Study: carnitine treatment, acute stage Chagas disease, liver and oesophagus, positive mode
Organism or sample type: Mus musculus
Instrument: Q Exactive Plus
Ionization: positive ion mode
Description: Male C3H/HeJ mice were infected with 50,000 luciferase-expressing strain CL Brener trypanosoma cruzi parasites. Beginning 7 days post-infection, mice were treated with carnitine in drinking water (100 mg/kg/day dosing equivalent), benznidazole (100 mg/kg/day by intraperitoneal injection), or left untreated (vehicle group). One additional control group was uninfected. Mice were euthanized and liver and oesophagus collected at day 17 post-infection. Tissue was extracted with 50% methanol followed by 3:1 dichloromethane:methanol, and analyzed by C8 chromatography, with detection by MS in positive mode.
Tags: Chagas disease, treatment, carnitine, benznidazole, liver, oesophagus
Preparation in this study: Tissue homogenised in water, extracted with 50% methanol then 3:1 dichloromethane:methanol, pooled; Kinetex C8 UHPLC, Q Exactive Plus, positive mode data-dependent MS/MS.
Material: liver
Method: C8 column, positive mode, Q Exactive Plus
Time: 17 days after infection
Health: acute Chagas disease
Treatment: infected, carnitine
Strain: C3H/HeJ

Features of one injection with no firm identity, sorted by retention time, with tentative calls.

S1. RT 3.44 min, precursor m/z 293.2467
(293.247) 33 <precursor>; (261.221) 12 <C18H29O+ loss of CH4O>; (243.210) 10 <C18H27+ loss of CH6O2>; (181.101) 4; (173.132) 5; (163.148) 5 <C12H19+>; (161.132) 4 <C12H17+>; (159.117) 6 <C12H15+>; (151.148) 5 <C11H19+>; (149.132) 6 <C11H17+>
(147.117) 4; (145.101) 5 <C11H13+>; (137.132) 11 <C10H17+>; (135.117) 8 <C10H15+>; (133.101) 5 <C10H13+>; (131.086) 7 <C10H11+>; (123.117) 26 <C9H15+>; (121.101) 13 <C9H13+>; (119.086) 5 <C9H11+>; (109.101) 42 <C8H13+>
(107.086) 11 <C8H11+>; (105.070) 6 <C8H9+>; (97.101) 5 <C7H13+>; (96.089) 6; (95.086) 79 <C7H11+>; (93.070) 16 <C7H9+>; (91.055) 8 <C7H7+>; (83.086) 8 <C6H11+>; (82.074) 7; (81.070) 100 <C6H9+>
(79.055) 13 <C6H7+>; (69.070) 14 <C5H9+>; (68.058) 5; (67.055) 82 <C5H7+>; (57.071) 4; (55.055) 11 <C4H7+>
Result: Tentatively the lipid FA 18:3 methyl ester (C19H32O2, [M+H]+). Confidence 0.84.

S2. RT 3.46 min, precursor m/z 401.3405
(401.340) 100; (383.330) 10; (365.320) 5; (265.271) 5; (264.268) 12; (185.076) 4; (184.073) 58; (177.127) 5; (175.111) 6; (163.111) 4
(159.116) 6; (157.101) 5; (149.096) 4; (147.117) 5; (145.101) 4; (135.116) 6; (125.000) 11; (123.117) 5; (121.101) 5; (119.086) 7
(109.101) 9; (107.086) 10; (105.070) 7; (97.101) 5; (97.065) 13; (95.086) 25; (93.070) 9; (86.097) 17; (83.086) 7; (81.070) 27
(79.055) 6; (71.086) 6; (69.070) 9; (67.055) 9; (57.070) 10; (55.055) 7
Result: Small ions: 159.116 C12H15+, 157.101 C12H13+, 147.117 C11H15+, 145.101 C11H13+, 135.116 C10H15+, 123.117 C9H15+, 121.101 C9H13+, 119.086 C9H11+, 109.101 C8H13+, 107.086 C8H11+, 105.070 C8H9+, 97.101 C7H13+, 97.065 C6H9O+, 95.086 C7H11+, 93.070 C7H9+, 86.097 C5H12N+, 83.086 C6H11+, 81.070 C6H9+, 79.055 C6H7+, 71.086 C5H11+, 69.070 C5H9+, 67.055 C5H7+, 57.070 C4H9+, 55.055 C4H7+.

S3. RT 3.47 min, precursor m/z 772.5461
(772.540) 1; (630.550) 1; (629.542) 1; (185.077) 3; (184.073) 100 <C5H15NO4P+>; (125.000) 22 <C2H6O4P+>; (104.107) 3; (98.984) 3; (87.100) 1; (86.097) 31 <C5H12N+>
(71.073) 3; (67.055) 1; (60.081) 6 <C3H10N+>
Result: Likely the lipid PC 34:3;O (C42H78NO9P, [M+H]+). Confidence 0.87.

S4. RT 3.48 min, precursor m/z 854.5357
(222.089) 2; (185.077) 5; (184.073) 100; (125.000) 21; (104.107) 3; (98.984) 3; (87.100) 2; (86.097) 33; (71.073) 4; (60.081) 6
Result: Small ions: 86.097 C5H12N+, 60.081 C3H10N+.

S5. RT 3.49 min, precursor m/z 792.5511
(653.542) 6; (652.536) 19; (651.533) 52; (650.519) 4; (186.078) 5; (185.077) 14; (184.073) 100 <C5H15NO4P+>; (145.101) 3; (133.101) 3; (131.085) 6 <C10H11+>
(129.070) 4; (125.000) 23 <C2H6O4P+>; (121.101) 2; (119.085) 6 <C9H11+>; (117.070) 7 <C9H9+>; (109.101) 4; (107.086) 5 <C8H11+>; (105.070) 9 <C8H9+>; (104.107) 2; (98.984) 5 <H4O4P+>
(95.086) 13 <C7H11+>; (95.049) 2; (93.070) 9 <C7H9+>; (91.055) 24 <C7H7+>; (87.100) 4; (86.097) 32 <C5H12N+>; (85.102) 5 <C6H13+>; (83.086) 3; (81.070) 16 <C6H9+>; (79.055) 14 <C6H7+>
(71.086) 10 <C5H11+>; (71.073) 4; (69.070) 6 <C5H9+>; (67.055) 18 <C5H7+>; (60.081) 8 <C3H10N+>; (57.071) 16 <C4H9+>
Result: Best ion formula, uncertain: C45H79NO8P+. Class: Glycerophospholipids. Confidence 0.85.

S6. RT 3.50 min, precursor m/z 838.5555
(185.077) 5; (184.073) 100; (146.982) 2; (125.000) 20; (104.107) 2; (98.984) 3; (87.100) 2; (86.097) 32 <C5H12N+>; (71.073) 4; (60.081) 6 <C3H10N+>
Result: Best ion formula, uncertain: C44H82NNaO10P+. Class: Glycerophospholipids. This ion alone may not settle the call. Confidence 0.79.

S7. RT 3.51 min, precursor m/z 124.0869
(124.087) 100 <precursor>; (122.071) 1; (108.044) 2; (107.060) 5 <C6H7N2+ loss of NH3>; (106.029) 4; (105.070) 2; (96.045) 16; (95.049) 3; (84.045) 3; (83.061) 8 <C4H7N2+ loss of C2H3N>
(82.066) 3 <C5H8N+ loss of CH2N2>; (81.053) 2; (80.050) 40 <C5H6N+ loss of CH4N2>; (78.034) 2 <C5H4N+ loss of CH6N2>
Result: Likely formula C6H9N3 ([M+H]+, ion C6H10N3+). Confidence 0.79.
Candidates for C6H9N3 [M+H]+, with the chance of each: 2,5-dimethylpyrimidin-4-amine, Cc1ncc(C)c(N)n1, p=6%; 2,5-dimethyl-2H-pyrazin-3-imine, CC1=NC(=N)C(C)N=C1, p=5%; 2,6-dimethyl-2H-pyrazin-3-imine, CC1=NC(C)C(=N)N=C1, p=3%; other, p=86%

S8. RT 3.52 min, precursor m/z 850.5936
(185.077) 5; (184.073) 100 <C5H15NO4P+>; (125.000) 21 <C2H6O4P+>; (104.107) 2; (98.984) 3; (87.100) 1; (86.097) 31 <C5H12N+>; (71.073) 4; (60.081) 5 <C3H10N+>
Result: Tentatively the lipid PC 40:6;O (C48H84NO9P, [M+H]+). Confidence 0.68.
